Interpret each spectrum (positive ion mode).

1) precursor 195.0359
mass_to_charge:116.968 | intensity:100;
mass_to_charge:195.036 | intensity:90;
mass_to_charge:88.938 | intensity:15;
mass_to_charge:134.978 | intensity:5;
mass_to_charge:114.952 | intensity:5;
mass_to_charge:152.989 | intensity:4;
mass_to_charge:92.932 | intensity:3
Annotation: Reads as inorganic or metal-containing ion. Confidence 0.80. RT = 65 s

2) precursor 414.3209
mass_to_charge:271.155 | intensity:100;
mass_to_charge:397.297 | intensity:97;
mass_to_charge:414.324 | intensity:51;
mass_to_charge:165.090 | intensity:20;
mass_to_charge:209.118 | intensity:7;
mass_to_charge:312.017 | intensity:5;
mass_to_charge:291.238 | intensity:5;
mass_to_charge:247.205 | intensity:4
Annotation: Losses from the precursor: NH3 to 397.297. Tentative formulas, best first: C23H44NO5+, score 0.86. Assuming C23H44NO5+: peaks explained: 397.297 C23H41O5+, 271.155 C14H23O5+, 209.118 C12H17O3+, 165.090 C10H13O2+. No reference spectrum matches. RT = 95 s

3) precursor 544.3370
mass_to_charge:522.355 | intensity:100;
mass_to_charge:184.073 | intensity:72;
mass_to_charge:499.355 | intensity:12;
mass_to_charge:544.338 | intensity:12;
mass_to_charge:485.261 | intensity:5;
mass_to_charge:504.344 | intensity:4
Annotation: Composition C26H52NNaO7P+; not identified further. Some main peaks are unassigned, so the spectrum may be mixed. RT = 98 s

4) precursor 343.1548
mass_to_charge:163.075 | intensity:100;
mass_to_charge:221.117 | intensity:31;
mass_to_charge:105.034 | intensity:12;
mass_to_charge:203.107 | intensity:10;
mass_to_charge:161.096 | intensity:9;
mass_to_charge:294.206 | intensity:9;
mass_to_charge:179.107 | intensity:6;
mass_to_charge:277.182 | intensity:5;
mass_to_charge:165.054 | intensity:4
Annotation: Tentatively Di(propylene glycol) dibenzoate, CC(COCC(C)OC(=O)c1ccccc1)OC(=O)c1ccccc1 (C20H22O5, [M+H]+). Confidence 0.61. RT = 60 s.
Candidates for C20H22O5 [M+H]+, with the chance of each: Di(propylene glycol) dibenzoate, CC(COCC(C)OC(=O)c1ccccc1)OC(=O)c1ccccc1 (0.61); 2-(2-benzoyloxypropoxy)propyl benzoate, CC(COC(=O)c1ccccc1)OCC(C)OC(=O)c1ccccc1 (0.14); none of these (0.25)
Peak formulas, by exact mass: m/z 221.117 C13H17O3+; m/z 203.107 C13H15O2+; m/z 179.107 C11H15O2+; m/z 163.075 C10H11O2+; m/z 161.096 C11H13O+; m/z 105.034 C7H5O+

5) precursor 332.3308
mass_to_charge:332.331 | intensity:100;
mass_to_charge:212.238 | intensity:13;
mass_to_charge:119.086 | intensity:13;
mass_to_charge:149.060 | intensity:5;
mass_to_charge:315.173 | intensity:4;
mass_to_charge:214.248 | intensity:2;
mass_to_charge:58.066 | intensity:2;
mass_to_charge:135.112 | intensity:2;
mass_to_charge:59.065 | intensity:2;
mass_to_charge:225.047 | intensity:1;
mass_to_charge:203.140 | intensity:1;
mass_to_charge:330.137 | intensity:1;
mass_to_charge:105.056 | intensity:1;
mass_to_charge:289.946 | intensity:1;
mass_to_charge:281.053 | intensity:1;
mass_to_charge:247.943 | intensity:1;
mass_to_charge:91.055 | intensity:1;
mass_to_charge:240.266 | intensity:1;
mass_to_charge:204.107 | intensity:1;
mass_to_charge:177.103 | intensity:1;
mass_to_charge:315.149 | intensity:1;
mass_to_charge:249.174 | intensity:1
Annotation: [M]+ of C23H42N; a weak lead is Benzyl-dimethyl-tetradecylammonium, CCCCCCCCCCCCCC[N+](C)(C)Cc1ccccc1 or something close to it. Likely class: Benzene and substituted derivatives. This scan alone may not settle the call. Confidence 0.54. RT = 90 s.
Candidates for C23H42N [M]+, with the chance of each: Benzyl-dimethyl-tetradecylammonium, CCCCCCCCCCCCCC[N+](C)(C)Cc1ccccc1 (0.14); dodecyl-[(3-ethylphenyl)methyl]-dimethylazanium, CCCCCCCCCCCC[N+](C)(C)Cc1cccc(CC)c1 (0.06); dodecyl-[(4-ethylphenyl)methyl]-dimethylazanium, CCCCCCCCCCCC[N+](C)(C)Cc1ccc(CC)cc1 (0.03); none of these (0.77)
Peak formulas, by exact mass: m/z 332.331 C23H42N+ precursor; m/z 212.238 C14H30N+; m/z 119.086 C9H11+; m/z 91.055 C7H7+

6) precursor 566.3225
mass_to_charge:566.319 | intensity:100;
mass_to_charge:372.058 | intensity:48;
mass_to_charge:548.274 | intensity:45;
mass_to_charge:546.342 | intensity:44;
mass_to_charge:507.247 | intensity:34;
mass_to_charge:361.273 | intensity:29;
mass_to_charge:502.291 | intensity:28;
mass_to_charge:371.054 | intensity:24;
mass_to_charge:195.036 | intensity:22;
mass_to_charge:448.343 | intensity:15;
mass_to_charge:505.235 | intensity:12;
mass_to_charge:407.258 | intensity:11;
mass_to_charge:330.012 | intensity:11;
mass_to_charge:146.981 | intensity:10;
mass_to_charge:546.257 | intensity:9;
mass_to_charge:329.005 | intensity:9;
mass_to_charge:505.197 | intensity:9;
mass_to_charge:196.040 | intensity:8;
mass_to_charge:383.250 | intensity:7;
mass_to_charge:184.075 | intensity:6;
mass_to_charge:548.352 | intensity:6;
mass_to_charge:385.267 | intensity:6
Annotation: Composition C28H50NNaO7P+; not identified further. This scan alone may not settle the call. RT = 78 s

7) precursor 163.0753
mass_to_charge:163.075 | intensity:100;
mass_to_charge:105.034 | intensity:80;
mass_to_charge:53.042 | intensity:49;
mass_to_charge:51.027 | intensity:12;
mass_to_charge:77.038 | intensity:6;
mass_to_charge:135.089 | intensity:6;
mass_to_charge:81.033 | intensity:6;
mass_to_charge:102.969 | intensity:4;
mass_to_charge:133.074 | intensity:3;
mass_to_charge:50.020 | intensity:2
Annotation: Tentative composition C10H11O2+. Possibly formed in the source. Confidence 0.72. RT = 59 s.
Peak formulas, by exact mass: m/z 163.075 C10H11O2+ precursor; m/z 105.034 C7H5O+ (loss of C3H6O); m/z 81.033 C5H5O+ (loss of C5H6O); m/z 77.038 C6H5+ (loss of C4H6O2)

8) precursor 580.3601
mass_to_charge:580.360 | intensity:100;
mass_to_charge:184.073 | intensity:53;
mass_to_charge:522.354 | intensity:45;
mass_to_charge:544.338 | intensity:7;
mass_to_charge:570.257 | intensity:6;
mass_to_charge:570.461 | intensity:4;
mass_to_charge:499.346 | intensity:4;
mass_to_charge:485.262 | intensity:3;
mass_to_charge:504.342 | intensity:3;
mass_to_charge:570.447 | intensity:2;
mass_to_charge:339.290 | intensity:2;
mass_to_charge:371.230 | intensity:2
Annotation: Losses from the precursor: 2 H2O to 544.338. Tentative formulas, best first: C28H55NO9P+, score 0.27; C35H50NO6+, score 0.08. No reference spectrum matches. RT = 99 s

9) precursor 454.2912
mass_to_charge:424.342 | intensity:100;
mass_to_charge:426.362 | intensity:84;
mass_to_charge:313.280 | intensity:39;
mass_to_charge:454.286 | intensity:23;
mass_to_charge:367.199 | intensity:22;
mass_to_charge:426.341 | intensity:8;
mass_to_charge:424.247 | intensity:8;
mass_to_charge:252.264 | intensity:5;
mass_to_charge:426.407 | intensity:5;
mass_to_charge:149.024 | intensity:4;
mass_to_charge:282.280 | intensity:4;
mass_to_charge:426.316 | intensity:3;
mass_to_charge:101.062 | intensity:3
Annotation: Composition C21H45NO7P+; not identified further. This scan alone may not settle the call. Some main peaks are unassigned, so the spectrum may be mixed. RT = 98 s

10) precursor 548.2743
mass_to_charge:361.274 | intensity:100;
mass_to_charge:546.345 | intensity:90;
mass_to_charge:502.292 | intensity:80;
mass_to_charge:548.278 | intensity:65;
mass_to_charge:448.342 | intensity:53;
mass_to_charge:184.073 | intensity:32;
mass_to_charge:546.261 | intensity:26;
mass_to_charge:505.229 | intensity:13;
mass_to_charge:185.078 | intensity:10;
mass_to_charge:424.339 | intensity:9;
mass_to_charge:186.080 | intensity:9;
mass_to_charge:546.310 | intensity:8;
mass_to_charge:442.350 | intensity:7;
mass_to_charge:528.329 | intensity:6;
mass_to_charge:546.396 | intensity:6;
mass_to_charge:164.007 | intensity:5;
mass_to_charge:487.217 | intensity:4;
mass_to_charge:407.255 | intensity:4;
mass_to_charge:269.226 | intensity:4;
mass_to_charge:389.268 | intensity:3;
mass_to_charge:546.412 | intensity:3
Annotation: Tentative composition C27H44NNaO7P+. Another ion of the same compound would help confirm this. RT = 78 s

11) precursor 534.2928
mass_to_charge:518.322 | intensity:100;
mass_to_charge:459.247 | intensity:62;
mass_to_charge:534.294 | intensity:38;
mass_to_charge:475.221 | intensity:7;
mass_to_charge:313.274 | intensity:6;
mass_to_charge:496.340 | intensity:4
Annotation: Tentative composition C24H50KNO7P+. This scan alone may not settle the call. Some main peaks are unassigned, so the spectrum may be mixed. RT = 101 s

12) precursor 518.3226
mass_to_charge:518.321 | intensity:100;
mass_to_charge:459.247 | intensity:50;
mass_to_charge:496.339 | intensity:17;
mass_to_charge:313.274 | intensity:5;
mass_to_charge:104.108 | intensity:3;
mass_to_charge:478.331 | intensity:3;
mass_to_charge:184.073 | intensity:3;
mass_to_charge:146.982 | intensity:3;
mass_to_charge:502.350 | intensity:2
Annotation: Likely the lipid LPC 16:0 (C24H50NO7P, [M+Na]+). Confidence 0.74. RT = 100 s.
Peak formulas, by exact mass: m/z 518.321 C24H50NNaO7P+ precursor; m/z 478.331 C24H49NO6P+ (loss of HNaO); m/z 459.247 C21H41NaO7P+ (loss of C3H9N); m/z 313.274 C19H37O3+; m/z 146.982 C2H5NaO4P+; m/z 104.108 C5H14NO+

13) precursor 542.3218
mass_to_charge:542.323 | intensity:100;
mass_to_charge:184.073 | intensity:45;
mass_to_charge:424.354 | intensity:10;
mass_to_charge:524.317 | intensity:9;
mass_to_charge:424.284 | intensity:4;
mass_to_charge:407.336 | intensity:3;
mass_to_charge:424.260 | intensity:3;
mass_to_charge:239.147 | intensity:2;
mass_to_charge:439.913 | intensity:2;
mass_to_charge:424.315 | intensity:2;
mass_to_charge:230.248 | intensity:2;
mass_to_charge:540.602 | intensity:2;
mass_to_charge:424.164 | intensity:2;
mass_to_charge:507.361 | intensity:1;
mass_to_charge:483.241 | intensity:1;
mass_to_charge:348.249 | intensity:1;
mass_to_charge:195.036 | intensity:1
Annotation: Likely the lipid LPC 20:5 (C28H48NO7P, [M+H]+). Confidence 0.75. RT = 64 s.
Peak formulas, by exact mass: m/z 542.323 C28H49NO7P+ precursor; m/z 524.317 C28H47NO6P+ (loss of H2O); m/z 424.260 C23H39NO4P+; m/z 230.248 C14H32NO+; m/z 184.073 C5H15NO4P+

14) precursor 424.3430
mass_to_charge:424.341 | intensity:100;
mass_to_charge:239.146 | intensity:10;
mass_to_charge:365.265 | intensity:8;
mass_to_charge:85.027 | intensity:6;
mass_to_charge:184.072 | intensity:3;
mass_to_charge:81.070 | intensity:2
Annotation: Tentative composition C25H46NO4+. RT = 97 s

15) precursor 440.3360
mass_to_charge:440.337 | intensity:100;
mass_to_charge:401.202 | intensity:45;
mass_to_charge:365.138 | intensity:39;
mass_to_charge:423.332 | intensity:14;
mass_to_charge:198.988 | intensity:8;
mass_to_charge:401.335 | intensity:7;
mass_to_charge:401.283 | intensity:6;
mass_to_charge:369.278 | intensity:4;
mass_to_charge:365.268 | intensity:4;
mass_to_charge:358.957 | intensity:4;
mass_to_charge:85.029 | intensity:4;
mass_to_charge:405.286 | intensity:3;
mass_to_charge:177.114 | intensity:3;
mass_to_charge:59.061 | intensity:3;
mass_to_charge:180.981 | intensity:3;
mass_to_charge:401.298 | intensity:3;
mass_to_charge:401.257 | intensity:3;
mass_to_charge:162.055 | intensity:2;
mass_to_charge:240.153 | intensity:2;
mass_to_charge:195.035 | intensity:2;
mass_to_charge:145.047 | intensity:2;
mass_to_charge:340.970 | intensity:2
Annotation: Low-mass fragments fit 85.029 C4H5O2+, 59.061 C2H7N2+. No formula scored well. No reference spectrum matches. RT = 61 s

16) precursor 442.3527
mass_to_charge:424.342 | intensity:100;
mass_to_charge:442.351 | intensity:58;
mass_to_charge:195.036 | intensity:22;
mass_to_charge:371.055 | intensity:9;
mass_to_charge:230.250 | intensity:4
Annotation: Losses from the precursor: H2O to 424.342. Tentative formulas, best first: C25H48NO5+, score 0.86. Top candidate: [M+H]+ of C25H47NO5. Assuming C25H48NO5+: main product ions: 424.342 C25H46NO4+, 230.250 C14H32NO+. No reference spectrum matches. RT = 77 s

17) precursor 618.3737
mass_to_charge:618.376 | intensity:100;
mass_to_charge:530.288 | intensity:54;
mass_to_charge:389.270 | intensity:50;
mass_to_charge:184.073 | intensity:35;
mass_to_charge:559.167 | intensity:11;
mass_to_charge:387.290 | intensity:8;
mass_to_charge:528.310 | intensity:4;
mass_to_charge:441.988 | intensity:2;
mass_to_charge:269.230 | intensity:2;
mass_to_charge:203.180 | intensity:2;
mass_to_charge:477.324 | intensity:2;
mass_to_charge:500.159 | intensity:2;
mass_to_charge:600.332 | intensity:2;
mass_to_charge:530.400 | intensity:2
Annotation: Tentative formulas, best first: C31H57NO9P+, score 0.16. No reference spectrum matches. RT = 89 s

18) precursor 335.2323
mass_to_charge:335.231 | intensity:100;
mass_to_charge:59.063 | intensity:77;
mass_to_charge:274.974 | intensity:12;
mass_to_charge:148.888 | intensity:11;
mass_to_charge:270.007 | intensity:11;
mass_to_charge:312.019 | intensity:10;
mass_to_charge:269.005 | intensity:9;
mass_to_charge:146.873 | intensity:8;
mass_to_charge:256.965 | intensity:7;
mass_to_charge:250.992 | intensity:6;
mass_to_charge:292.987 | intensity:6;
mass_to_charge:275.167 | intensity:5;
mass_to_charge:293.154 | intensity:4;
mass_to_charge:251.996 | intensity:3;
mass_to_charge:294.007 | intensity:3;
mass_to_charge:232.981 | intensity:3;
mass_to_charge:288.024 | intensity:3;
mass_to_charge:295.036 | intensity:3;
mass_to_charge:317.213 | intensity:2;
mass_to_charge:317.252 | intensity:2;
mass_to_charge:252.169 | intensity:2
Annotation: Composition C19H31N2O3+; not identified further. Another ion of the same compound would help confirm this. RT = 59 s

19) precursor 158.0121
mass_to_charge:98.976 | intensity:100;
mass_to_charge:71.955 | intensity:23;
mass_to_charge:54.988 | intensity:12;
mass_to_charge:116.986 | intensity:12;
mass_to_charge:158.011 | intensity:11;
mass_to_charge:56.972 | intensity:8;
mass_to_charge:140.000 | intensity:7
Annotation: Reads as inorganic or metal-containing ion. Confidence 0.80. RT = 65 s

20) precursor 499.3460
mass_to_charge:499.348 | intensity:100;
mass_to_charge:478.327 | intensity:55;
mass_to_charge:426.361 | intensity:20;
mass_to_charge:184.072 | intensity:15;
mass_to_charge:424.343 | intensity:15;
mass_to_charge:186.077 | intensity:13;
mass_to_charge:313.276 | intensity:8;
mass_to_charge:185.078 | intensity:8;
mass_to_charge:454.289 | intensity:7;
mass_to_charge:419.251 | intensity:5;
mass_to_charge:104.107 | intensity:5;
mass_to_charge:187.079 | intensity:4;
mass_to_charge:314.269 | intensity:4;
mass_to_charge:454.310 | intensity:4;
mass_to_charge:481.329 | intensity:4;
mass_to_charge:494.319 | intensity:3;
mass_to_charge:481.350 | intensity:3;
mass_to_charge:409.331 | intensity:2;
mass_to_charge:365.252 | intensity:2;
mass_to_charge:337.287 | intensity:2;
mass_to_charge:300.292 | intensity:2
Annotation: Losses from the precursor: C2H7N to 454.289. Low-mass fragments fit 104.107 C5H14NO+. No formula scored well. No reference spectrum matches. RT = 98 s

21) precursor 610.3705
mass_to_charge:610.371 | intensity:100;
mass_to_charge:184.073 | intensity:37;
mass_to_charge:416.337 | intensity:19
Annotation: Likely the lipid PC 21:1;O2 (C29H56NO10P, [M+H]+). Confidence 0.81. RT = 69 s.
Peak formulas, by exact mass: m/z 610.371 C29H57NO10P+ precursor; m/z 416.337 C23H46NO5+; m/z 184.073 C5H15NO4P+

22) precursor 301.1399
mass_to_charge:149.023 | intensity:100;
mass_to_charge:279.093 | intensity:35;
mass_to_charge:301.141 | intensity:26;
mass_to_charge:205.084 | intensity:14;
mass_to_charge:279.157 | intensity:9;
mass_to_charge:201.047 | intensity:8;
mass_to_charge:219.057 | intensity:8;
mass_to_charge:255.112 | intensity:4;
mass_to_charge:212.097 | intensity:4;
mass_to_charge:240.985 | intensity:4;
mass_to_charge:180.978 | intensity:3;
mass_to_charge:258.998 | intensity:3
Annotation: Tentative composition C16H22NaO4+. This scan alone may not settle the call. Confidence 0.81. RT = 73 s.
Candidates for C16H22O4 [M+Na]+, with the chance of each: Dibutyl phthalate, CCCCOC(=O)c1ccccc1C(=O)OCCCC (0.30); Diisobutyl phthalate, CC(C)COC(=O)c1ccccc1C(=O)OCC(C)C (0.04); none of these (0.66)
Peak formulas, by exact mass: m/z 301.141 C16H22NaO4+ precursor; m/z 205.084 C10H14NaO3+ (loss of C6H8O); m/z 149.023 C8H5O3+

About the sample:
Organism: Rattus norvegicus
Preparation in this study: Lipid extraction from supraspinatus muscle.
Sample metadata: health: rotator cuff tear; material: supraspinatus muscle; time: 60 days after surgery; setting: left shoulder
Project: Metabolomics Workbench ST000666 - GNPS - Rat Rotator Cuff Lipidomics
